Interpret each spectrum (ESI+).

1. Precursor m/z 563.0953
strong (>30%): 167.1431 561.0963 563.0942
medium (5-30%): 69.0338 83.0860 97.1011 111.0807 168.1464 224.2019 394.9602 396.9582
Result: Fragments with one fitting formula: 167.1431 C11H19O+, 111.0807 C7H11O+, 97.1011 C7H13+, 83.0860 C6H11+, 69.0338 C4H5O+. Formula: undetermined. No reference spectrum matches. tR 7.6 min.

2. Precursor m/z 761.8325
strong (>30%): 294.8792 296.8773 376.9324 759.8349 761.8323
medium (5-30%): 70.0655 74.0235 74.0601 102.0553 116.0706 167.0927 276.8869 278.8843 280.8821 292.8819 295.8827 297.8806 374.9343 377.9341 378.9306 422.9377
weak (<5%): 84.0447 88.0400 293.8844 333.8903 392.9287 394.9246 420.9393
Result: Fragments with one fitting formula: 116.0706 C5H10NO2+, 102.0553 C4H8NO2+, 74.0601 C3H8NO+, 74.0235 C2H4NO2+, 70.0655 C4H8N+. Formula: undetermined. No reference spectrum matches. tR 7.7 min.

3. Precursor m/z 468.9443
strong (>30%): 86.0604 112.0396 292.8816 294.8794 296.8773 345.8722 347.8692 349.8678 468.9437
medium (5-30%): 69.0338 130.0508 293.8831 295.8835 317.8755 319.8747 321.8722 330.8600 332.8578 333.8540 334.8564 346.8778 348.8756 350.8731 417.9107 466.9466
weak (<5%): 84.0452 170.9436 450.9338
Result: Likely inorganic or metal-containing ion. (p = 0.80). tR 7.7 min.

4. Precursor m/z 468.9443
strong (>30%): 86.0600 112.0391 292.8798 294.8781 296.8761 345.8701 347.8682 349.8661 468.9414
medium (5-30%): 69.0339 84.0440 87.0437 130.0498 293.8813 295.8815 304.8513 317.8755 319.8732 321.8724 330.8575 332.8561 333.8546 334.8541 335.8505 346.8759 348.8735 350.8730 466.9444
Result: Likely inorganic or metal-containing ion. (p = 0.80). tR 7.7 min.

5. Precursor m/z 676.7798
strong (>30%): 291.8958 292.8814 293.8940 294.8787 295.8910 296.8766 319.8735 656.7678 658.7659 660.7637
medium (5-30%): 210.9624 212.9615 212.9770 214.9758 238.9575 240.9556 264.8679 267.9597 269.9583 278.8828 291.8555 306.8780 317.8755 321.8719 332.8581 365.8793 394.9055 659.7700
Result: Likely inorganic or metal-containing ion. (p = 0.80). tR 7.8 min.

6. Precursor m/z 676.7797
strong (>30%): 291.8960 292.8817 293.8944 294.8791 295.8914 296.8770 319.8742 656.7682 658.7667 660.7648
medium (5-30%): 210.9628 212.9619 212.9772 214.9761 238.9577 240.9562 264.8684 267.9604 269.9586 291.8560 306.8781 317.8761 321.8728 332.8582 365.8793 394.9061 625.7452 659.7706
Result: Likely inorganic or metal-containing ion. (p = 0.80). tR 7.8 min.

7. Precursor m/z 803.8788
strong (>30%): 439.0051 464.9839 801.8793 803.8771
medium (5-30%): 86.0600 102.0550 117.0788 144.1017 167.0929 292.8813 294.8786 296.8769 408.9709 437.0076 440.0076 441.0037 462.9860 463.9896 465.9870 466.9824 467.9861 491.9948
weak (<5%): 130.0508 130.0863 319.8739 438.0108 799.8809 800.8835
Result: Fragments with one fitting formula: 130.0863 C6H12NO2+, 102.0550 C4H8NO2+, 86.0600 C4H8NO+. Formula: undetermined. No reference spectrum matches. tR 7.8 min.

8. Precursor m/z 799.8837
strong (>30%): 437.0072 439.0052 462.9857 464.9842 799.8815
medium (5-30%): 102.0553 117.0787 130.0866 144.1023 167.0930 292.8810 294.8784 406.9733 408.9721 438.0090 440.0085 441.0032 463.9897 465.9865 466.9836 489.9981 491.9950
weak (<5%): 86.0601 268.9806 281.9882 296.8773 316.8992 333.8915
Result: Fragments with one fitting formula: 144.1023 C7H14NO2+, 130.0866 C6H12NO2+, 102.0553 C4H8NO2+. Formula: undetermined. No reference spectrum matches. tR 7.8 min.

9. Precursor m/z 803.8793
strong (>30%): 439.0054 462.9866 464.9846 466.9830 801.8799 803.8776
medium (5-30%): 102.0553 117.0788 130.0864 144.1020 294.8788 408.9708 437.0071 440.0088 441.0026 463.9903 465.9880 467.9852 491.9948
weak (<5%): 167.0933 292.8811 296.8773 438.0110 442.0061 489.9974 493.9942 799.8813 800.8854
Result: Fragments with one fitting formula: 144.1020 C7H14NO2+, 130.0864 C6H12NO2+, 102.0553 C4H8NO2+. Formula: undetermined. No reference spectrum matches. tR 7.9 min.

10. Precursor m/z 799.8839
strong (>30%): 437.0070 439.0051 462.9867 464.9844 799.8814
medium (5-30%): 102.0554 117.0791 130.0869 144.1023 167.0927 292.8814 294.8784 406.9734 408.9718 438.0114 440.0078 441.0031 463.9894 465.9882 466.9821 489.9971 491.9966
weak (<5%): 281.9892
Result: Fragments with one fitting formula: 144.1023 C7H14NO2+, 130.0869 C6H12NO2+, 102.0554 C4H8NO2+. Formula: undetermined. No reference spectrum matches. tR 7.9 min.

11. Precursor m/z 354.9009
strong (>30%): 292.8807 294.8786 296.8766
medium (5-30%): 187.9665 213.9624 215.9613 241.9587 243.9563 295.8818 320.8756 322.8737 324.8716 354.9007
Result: Likely inorganic or metal-containing ion. (p = 0.80). tR 7.9 min.

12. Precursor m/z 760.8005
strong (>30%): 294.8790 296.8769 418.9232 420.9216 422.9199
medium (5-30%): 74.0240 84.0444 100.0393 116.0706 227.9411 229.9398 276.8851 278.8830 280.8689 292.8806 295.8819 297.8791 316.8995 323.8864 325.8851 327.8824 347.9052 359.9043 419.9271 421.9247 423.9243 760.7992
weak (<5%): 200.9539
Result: Fragments with one fitting formula: 116.0706 C5H10NO2+, 100.0393 C4H6NO2+, 84.0444 C4H6NO+, 74.0240 C2H4NO2+. Formula: undetermined. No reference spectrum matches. tR 8.1 min.

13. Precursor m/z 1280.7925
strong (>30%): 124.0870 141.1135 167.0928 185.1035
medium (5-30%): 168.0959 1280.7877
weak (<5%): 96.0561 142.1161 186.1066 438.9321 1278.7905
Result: Fragments with one fitting formula: 141.1135 C6H13N4+, 124.0870 C6H10N3+. Formula: undetermined. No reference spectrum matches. tR 8.1 min.

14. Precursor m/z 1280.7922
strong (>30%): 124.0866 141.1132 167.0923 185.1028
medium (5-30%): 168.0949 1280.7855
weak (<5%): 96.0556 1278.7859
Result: Fragments with one fitting formula: 141.1132 C6H13N4+, 124.0866 C6H10N3+. Formula: undetermined. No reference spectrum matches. tR 8.1 min.

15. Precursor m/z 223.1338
strong (>30%): 121.0649 [C8H9O+ (C5H10O2 lost)] 167.0703 [C9H11O3+ (C4H8 lost)] 223.1331 [C13H19O3+ precursor]
medium (5-30%): 121.1021 122.0680 163.1115 [C11H15O+ (C2H4O2 lost)] 168.0739
Result: Likely formula C13H18O3 ([M+H]+, ion C13H19O3+). (p = 0.79). tR 8.3 min.
Ranked candidates for C13H18O3 [M+H]+: butyl 2-(4-methoxyphenyl)acetate, CCCCOC(=O)Cc1ccc(OC)cc1, p=0.21 | not listed, p=0.79

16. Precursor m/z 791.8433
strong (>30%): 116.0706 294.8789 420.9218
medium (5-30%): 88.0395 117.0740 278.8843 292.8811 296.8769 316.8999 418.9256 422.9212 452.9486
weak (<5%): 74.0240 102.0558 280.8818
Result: Fragments with one fitting formula: 116.0706 C5H10NO2+, 88.0395 C3H6NO2+. Formula: undetermined. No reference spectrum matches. tR 8.3 min.

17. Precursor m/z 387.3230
strong (>30%): 70.0654 [C4H8N+] 115.0866 [C5H11N2O+] 116.0706 [C5H10NO2+] 369.3110 [C21H41N2O3+ (H2O lost)] 387.3215 [C21H43N2O4+ precursor]
medium (5-30%): 116.0896 133.0974 [C5H13N2O2+] 351.3007 [C21H39N2O2+ (2 H2O lost)] 370.3133
weak (<5%): 83.0858 97.0761 97.1016 113.0706 [C5H9N2O+] 114.0553 141.0659 [C6H9N2O2+] 352.3004
Result: Tentatively 3-hydroxyhexadecanoyl ornithine, CCCCCCCCCCCCCC(O)CC(=O)NC(CCCN)C(=O)O or a related isomer (C21H42N2O4, [M+H]+). Class: Carboxylic acids and derivatives. (p = 0.55). tR 8.4 min.
Ranked candidates for C21H42N2O4 [M+H]+: 3-hydroxyhexadecanoyl ornithine, CCCCCCCCCCCCCC(O)CC(=O)NC(CCCN)C(=O)O, p=0.55 | not listed, p=0.45

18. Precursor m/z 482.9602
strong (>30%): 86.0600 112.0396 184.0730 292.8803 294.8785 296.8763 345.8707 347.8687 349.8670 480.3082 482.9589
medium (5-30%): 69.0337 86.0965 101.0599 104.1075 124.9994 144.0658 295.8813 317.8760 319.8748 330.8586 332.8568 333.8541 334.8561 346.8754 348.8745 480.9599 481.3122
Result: Likely inorganic or metal-containing ion. (p = 0.80). tR 8.5 min.

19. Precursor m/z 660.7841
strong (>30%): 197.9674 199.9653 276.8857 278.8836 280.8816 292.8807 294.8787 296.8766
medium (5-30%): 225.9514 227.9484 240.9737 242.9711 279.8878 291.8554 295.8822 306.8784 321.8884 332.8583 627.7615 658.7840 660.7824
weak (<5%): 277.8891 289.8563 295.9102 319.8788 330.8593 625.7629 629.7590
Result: Likely inorganic or metal-containing ion. (p = 0.80). tR 8.5 min.

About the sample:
Organism or sample type: Suberea (sponge)
Method: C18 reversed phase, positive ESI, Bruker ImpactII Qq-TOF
Extract: dichloromethane-methanol (1:1)
Material: frozen sponge tissue
Setting: Solomon Islands
Title: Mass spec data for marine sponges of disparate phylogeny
